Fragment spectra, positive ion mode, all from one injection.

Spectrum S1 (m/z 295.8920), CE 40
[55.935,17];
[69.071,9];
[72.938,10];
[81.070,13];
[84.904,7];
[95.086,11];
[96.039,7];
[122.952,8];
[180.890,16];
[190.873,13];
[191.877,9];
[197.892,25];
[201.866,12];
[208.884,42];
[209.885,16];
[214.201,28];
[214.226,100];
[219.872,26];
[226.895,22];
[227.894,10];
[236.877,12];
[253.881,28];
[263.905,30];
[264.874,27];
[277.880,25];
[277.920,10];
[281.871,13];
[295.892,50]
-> Likely inorganic or metal-containing ion. The spectrum may be mixed. RT 61 s.

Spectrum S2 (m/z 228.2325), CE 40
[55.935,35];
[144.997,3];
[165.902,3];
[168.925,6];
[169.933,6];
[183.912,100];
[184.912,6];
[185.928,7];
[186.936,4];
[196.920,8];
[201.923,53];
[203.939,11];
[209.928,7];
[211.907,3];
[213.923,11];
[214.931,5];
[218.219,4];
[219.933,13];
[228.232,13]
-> Likely inorganic or metal-containing ion. The spectrum may be mixed. RT 61 s.

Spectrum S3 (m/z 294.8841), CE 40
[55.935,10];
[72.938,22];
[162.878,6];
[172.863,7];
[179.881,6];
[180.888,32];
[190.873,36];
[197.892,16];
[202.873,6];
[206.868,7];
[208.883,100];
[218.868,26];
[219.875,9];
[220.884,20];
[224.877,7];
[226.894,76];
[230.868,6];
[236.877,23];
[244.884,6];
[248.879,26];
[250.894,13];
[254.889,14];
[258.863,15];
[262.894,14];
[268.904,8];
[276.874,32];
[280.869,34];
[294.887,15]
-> Likely inorganic or metal-containing ion. The spectrum may be mixed. RT 61 s.

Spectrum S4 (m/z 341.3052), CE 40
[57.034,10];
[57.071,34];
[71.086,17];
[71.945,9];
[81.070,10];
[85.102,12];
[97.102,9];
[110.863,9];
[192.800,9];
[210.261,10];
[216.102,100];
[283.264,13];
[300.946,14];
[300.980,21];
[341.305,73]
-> Best ion formula, uncertain: C21H41O3+. RT 61 s.

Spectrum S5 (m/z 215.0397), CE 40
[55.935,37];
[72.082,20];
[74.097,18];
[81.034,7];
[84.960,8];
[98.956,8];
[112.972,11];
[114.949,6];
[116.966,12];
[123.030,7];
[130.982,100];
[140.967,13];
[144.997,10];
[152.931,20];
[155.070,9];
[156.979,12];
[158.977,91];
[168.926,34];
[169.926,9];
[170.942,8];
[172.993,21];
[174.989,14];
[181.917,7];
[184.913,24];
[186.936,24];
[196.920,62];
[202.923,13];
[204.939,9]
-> Likely inorganic or metal-containing ion. The spectrum may be mixed. RT 61 s.

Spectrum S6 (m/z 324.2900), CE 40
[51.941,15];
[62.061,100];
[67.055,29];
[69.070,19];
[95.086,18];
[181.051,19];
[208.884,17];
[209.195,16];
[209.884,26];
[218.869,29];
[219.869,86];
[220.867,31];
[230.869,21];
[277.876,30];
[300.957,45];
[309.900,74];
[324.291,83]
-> A weak lead: NAE 18:2, C20H37NO2, [M+H]+. Much of the strong signal is not assigned to this ion. The spectrum may be mixed. RT 61 s.

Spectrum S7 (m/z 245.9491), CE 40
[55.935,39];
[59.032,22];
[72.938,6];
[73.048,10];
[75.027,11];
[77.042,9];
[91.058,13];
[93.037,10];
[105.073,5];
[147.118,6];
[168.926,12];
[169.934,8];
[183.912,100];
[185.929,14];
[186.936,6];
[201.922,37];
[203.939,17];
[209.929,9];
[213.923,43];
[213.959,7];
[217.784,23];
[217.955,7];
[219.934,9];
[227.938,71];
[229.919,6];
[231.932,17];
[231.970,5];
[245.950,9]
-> Likely inorganic or metal-containing ion. The spectrum may be mixed. RT 61 s.

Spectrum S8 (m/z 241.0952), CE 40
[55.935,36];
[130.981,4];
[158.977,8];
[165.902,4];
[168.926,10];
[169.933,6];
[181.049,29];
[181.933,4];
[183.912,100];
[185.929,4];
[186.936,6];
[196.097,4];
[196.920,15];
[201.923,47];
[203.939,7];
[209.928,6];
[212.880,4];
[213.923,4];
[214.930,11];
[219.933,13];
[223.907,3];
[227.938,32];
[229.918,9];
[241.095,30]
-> Likely inorganic or metal-containing ion. The spectrum may be mixed. RT 61 s.

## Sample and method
Source: Triticum aestivum
Mass spectrometer: Thermo Q Exactive HF-X Orbitrap
This injection: strain: Zhengmai 7698; method: positive polarity, C18; extract: 80% methanol; material: grain; chromatography: Reversed phase; Thermo Hypersil GOLD C18 (100 x 2.1mm, 1.9um); sample source: wheat grains
Project: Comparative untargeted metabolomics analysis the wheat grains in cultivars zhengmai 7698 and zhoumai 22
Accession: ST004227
